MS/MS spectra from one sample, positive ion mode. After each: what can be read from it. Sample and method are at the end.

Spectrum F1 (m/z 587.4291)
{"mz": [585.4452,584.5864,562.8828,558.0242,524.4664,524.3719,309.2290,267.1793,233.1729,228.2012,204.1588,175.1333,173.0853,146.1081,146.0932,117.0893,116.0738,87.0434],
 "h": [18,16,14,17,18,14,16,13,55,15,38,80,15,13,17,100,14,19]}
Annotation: Best ion formula, uncertain: C36H59O6+. This scan alone may not settle the call. Retention time: 9.1 min.

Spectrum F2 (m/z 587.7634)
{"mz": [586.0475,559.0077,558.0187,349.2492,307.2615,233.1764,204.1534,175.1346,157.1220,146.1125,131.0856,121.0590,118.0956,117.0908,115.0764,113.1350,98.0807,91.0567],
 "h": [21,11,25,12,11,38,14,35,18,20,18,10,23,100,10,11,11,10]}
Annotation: Fragments with one fitting formula: 131.0856 C10H11+. No confident formula. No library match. Retention time: 9.2 min.

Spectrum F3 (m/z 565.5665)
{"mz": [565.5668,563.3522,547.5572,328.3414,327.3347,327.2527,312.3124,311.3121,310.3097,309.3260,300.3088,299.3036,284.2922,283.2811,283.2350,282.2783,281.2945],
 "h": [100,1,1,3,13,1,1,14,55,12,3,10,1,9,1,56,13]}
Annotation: Likely N-[2-(hexadecanoylamino)ethyl]octadecanamide, CCCCCCCCCCCCCCCCCC(=O)NCCNC(=O)CCCCCCCCCCCCCCC or a close isomer (C36H72N2O2, [M+H]+). Class: Fatty Acyls. Confidence 0.73. Retention time: 9.2 min.
Possible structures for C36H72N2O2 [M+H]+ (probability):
- N-[2-(hexadecanoylamino)ethyl]octadecanamide, CCCCCCCCCCCCCCCCCC(=O)NCCNC(=O)CCCCCCCCCCCCCCC (73%)
- not listed (27%)
Peaks:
- m/z 565.5668 C36H73N2O2+ (precursor)
- m/z 327.3347 C20H43N2O+
- m/z 310.3097 C20H40NO+
- m/z 309.3260 C20H41N2+
- m/z 299.3036 C18H39N2O+
- m/z 282.2783 C18H36NO+
- m/z 281.2945 C18H37N2+

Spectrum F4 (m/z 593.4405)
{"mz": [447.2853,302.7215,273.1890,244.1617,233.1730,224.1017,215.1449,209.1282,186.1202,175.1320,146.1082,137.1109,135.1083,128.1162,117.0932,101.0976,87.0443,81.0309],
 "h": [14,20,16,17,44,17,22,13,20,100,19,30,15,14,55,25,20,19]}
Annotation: Fragments with one fitting formula: 87.0443 C4H7O2+. No confident formula. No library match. Retention time: 9.2 min.

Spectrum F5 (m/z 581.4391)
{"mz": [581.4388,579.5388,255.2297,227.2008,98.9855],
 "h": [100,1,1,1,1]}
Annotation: Best ion formula, uncertain: C32H62NaO7+. Another ion of the same compound would help confirm this. Retention time: 9.2 min.

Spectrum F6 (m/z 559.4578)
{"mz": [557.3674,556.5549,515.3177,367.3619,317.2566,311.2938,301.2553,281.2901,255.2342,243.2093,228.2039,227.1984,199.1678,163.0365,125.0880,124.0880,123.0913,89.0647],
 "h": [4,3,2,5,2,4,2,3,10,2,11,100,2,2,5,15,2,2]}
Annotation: Ion formula C32H63O7+; adduct and structure open. This scan alone may not settle the call. Retention time: 9.2 min.

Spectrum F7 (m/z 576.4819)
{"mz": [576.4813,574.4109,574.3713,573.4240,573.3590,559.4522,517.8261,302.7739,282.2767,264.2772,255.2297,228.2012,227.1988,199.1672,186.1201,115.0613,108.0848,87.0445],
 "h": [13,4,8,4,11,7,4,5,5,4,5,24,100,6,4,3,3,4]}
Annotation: Best ion formula, uncertain: C32H66NO7+. Another ion of the same compound would help confirm this. Confidence 0.87. Retention time: 9.2 min.
Peaks:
- m/z 576.4813 C32H66NO7+ (precursor)
- m/z 559.4522 C32H63O7+ (loss of NH3)
- m/z 255.2297 C16H31O2+
- m/z 227.1988 C14H27O2+

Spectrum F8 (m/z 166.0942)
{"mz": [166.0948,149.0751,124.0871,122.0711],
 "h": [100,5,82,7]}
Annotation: Ion C10H13O2+, likely [M+H]+ of C10H12O2; structure open. What was isolated is the M+1 isotope of that ion. Confidence 0.74. Retention time: 9.3 min.

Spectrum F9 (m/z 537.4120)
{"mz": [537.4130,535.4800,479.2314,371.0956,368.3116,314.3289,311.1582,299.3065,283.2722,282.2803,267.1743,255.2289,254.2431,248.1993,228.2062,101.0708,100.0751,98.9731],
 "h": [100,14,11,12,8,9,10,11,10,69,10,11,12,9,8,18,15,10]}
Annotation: Best ion formula, uncertain: C30H58NaO6+. Another ion of the same compound would help confirm this. Some main peaks are unassigned, so the spectrum may be mixed. Retention time: 9.3 min.

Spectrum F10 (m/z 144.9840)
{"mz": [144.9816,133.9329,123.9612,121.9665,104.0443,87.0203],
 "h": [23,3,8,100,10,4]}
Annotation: Best ion formula, uncertain: C5H2N2NaS+. This scan alone may not settle the call. Some main peaks are unassigned, so the spectrum may be mixed. Retention time: 9.3 min.

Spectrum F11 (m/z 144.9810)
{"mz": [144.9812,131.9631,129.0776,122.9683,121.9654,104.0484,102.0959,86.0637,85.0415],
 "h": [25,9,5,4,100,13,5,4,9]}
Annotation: Reads as inorganic or metal-containing ion. Confidence 0.80. Retention time: 9.3 min.

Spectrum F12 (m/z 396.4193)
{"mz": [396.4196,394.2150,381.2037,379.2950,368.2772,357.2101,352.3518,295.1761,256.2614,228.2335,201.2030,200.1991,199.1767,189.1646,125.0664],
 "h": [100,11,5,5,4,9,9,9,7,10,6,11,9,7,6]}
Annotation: Best ion formula, uncertain: C26H54NO+. Retention time: 9.4 min.

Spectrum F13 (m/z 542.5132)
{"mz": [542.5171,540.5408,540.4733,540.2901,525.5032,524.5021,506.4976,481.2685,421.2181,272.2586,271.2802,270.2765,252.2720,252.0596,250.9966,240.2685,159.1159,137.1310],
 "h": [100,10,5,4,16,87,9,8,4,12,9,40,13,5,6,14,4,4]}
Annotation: Probably Cer 33:0;O3, C33H67NO4, as [M+H]+. This scan alone may not settle the call. Confidence 0.70. Retention time: 9.4 min.
Peaks:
- m/z 542.5171 C33H68NO4+ (precursor)
- m/z 524.5021 C33H66NO3+ (loss of H2O)
- m/z 272.2586 C16H34NO2+
- m/z 240.2685 C16H34N+
- m/z 159.1159 C12H15+

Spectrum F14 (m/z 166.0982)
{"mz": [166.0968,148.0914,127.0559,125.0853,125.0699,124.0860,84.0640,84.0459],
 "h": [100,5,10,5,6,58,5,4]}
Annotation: Ion C8H12N3O+, likely [M+H]+ of C8H11N3O; structure open. This scan alone may not settle the call. Confidence 0.83. Retention time: 9.5 min.
Peaks:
- m/z 166.0968 C8H12N3O+ (precursor)
- m/z 125.0699 C6H9N2O+ (loss of C2H3N)
- m/z 124.0860 C6H10N3+ (loss of C2H2O)

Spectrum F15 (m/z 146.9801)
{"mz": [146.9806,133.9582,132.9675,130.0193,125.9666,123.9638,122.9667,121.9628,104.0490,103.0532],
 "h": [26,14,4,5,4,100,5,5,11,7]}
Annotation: Reads as inorganic or metal-containing ion. Confidence 0.80. Retention time: 9.5 min.

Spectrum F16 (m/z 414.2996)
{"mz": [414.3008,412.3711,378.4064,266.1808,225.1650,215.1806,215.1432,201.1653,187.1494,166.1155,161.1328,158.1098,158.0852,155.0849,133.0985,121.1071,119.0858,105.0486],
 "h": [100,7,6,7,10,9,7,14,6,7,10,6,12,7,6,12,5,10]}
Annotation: Ion formula C26H40NO3+; adduct and structure open. This scan alone may not settle the call. Retention time: 9.5 min.

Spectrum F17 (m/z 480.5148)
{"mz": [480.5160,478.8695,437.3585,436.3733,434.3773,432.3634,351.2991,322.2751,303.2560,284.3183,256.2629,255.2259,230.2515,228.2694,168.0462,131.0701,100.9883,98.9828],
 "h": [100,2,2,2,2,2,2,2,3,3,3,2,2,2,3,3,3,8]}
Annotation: Best ion formula, uncertain: C32H66NO+. This scan alone may not settle the call. Retention time: 9.5 min.

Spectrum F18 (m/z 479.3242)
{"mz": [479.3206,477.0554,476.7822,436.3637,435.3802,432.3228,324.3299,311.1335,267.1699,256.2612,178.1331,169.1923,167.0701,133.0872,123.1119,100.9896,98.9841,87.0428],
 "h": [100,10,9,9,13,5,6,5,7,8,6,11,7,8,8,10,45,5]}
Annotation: Best ion formula, uncertain: C28H44N2NaO3+. Another ion of the same compound would help confirm this. Retention time: 9.7 min.

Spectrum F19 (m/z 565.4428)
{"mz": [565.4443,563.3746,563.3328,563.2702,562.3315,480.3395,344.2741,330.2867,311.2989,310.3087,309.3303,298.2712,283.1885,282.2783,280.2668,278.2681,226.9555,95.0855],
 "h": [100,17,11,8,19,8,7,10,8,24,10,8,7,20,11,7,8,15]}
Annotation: Best ion formula, uncertain: C32H62NaO6+. Another ion of the same compound would help confirm this. Retention time: 9.8 min.

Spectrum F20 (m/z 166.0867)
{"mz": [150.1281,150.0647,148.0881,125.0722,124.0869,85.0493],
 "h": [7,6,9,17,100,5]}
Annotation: Best ion formula, uncertain: C9H12NO2+. This scan alone may not settle the call. Retention time: 9.9 min.

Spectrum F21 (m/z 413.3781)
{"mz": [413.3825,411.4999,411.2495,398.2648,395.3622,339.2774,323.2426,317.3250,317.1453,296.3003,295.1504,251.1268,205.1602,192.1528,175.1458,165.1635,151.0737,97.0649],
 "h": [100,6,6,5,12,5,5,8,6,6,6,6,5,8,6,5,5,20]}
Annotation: Fragments with one fitting formula: 165.1635 C12H21+, 97.0649 C6H9O+. No confident formula. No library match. Retention time: 9.9 min.

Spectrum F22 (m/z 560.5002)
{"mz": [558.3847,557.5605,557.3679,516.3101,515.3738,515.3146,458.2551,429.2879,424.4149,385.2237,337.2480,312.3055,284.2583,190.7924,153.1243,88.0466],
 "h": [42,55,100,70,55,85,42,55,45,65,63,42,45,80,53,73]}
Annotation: Best ion formula, uncertain: C36H66NO3+. This scan alone may not settle the call. Retention time: 9.9 min.

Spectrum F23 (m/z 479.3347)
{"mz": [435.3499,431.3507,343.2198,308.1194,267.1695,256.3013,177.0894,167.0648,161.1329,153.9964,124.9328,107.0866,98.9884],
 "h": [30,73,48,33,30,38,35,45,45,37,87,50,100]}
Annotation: Best ion formula, uncertain: C26H48NaO6+. This scan alone may not settle the call. Retention time: 10.0 min.

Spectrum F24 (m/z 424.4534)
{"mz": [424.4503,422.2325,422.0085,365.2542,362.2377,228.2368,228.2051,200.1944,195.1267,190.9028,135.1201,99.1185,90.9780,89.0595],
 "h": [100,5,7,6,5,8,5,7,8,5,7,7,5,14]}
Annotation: Best ion formula, uncertain: C28H58NO+. This scan alone may not settle the call. Retention time: 10.0 min.

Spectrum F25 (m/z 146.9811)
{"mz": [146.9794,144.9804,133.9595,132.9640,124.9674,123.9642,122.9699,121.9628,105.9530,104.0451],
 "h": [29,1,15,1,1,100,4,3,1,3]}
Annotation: Reads as inorganic or metal-containing ion. Confidence 0.80. Retention time: 10.1 min.

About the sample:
Organism or sample type: Homo sapiens
Acquired on: maXis
Study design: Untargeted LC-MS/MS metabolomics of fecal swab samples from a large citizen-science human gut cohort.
Clinical group: healthy
Extract: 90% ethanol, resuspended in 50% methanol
Material: feces
Dataset: AmericanGut3K dataset
Keywords: Fecal
